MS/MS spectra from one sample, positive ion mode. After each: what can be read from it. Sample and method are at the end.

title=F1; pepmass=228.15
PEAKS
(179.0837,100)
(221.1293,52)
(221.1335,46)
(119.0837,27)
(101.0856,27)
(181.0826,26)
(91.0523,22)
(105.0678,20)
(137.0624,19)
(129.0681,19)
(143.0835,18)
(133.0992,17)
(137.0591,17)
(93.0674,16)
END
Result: Formula: undetermined. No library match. RT 22.1 min.

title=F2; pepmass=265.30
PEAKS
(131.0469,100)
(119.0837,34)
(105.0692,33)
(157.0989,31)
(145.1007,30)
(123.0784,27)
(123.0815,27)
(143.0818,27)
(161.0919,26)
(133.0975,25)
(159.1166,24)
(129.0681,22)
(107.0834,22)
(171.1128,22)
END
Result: Formula: undetermined. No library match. RT 22.1 min.

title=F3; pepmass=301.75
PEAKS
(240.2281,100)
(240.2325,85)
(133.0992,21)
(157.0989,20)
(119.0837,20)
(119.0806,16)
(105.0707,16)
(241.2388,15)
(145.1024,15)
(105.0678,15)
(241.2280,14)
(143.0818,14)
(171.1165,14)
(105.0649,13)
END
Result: Formula: undetermined. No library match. RT 22.1 min.

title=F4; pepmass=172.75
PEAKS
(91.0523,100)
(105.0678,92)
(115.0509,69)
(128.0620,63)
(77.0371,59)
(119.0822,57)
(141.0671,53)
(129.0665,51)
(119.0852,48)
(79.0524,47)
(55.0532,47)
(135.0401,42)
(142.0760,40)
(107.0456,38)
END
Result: Formula: undetermined. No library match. RT 22.1 min.

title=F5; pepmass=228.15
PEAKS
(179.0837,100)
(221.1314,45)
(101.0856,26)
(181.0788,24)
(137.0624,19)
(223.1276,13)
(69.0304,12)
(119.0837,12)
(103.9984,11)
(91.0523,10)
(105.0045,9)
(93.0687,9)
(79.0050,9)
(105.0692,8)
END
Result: Formula: undetermined. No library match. RT 22.1 min.

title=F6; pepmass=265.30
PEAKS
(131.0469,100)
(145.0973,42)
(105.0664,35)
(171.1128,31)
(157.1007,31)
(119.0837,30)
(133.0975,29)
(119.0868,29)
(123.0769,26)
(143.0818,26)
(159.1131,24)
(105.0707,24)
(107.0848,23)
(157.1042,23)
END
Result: Formula: undetermined. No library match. RT 22.1 min.

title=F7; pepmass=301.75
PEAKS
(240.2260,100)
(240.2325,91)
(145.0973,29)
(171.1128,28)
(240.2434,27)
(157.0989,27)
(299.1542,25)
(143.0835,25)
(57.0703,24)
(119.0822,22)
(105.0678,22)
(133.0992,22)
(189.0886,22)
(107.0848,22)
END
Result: Fragments with one fitting formula: 57.0703 C4H9+. Formula: undetermined. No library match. RT 22.1 min.

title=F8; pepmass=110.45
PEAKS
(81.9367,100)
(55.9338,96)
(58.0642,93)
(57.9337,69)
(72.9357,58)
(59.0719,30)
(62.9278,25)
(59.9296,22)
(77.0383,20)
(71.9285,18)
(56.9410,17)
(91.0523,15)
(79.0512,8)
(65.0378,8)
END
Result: Formula: undetermined. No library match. RT 22.1 min.

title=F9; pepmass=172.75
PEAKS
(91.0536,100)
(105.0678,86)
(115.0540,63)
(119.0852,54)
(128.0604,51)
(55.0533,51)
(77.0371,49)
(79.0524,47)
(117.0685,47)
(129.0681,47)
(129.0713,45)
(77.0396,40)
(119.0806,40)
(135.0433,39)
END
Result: Formula: undetermined. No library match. RT 22.1 min.

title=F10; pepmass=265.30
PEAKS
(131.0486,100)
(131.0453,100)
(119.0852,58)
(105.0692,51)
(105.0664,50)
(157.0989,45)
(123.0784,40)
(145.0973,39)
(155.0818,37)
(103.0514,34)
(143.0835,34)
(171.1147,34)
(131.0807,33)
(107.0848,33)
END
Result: Formula: undetermined. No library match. RT 22.1 min.

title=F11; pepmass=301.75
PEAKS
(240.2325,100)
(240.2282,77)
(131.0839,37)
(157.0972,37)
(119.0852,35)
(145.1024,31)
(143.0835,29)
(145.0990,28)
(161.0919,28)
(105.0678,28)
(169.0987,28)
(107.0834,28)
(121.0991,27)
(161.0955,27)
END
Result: Formula: undetermined. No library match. RT 22.1 min.

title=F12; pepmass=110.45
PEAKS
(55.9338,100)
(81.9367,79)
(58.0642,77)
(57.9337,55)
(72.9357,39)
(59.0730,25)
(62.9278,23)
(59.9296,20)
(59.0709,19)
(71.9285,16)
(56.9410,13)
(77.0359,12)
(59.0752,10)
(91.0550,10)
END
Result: Formula: undetermined. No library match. RT 22.1 min.

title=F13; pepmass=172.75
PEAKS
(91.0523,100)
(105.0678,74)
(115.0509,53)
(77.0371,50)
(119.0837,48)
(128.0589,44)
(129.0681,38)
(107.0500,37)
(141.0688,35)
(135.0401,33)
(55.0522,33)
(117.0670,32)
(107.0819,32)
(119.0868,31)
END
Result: Formula: undetermined. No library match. RT 22.1 min.

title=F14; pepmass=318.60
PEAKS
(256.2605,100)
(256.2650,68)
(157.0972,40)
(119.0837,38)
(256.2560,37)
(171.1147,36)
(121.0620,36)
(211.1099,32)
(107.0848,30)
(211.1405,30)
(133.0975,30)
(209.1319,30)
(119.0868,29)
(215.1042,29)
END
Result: Formula: undetermined. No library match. RT 22.1 min.

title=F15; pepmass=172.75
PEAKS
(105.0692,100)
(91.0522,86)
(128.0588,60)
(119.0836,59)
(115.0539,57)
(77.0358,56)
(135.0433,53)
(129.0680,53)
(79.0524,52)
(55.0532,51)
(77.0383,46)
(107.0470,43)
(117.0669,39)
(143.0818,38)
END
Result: Formula: undetermined. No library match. RT 22.1 min.

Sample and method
Species named by the depositors: Water
Material: drinking water passive sampler extract
Method: in-house method, reversed-phase LC-HRMS
